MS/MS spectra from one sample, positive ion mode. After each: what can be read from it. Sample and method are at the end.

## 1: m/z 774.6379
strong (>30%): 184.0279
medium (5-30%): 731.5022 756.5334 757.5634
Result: Best ion formula, uncertain: C44H89NO7P+. Confidence 0.56. Retention time: 83.4 min.
Peak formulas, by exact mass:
- 184.0279 C8H9O3P+•

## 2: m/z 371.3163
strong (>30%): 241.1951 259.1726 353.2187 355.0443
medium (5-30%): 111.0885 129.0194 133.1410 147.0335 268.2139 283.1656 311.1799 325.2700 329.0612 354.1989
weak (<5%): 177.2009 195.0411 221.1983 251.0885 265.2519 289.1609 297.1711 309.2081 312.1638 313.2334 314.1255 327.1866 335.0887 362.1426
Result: Ion formula C22H43O4+; adduct and structure open. This scan alone may not settle the call. Much of the strong signal is not assigned to this ion. Retention time: 83.5 min.

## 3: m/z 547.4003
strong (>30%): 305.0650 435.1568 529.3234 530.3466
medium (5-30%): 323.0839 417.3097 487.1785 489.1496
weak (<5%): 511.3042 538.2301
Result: Ion formula C33H55O6+; adduct and structure open. This scan alone may not settle the call. Much of the strong signal is not assigned to this ion. Retention time: 83.5 min.

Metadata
Source: Homo sapiens
Mass spectrometer: LTQ Orbitrap Velos
Study design: Human Calu-3 lung cells were infected with pandemic H1N1 influenza virus (Cal04) or mock-infected, and lipids were profiled over a time course. Five biological replicates per condition and time point were collected.
Material: cultured lung cells, lipid extract
Time: 12 h
Treatment: pandemic H1N1 influenza virus (Cal04)
Strain: Calu-3
Extract: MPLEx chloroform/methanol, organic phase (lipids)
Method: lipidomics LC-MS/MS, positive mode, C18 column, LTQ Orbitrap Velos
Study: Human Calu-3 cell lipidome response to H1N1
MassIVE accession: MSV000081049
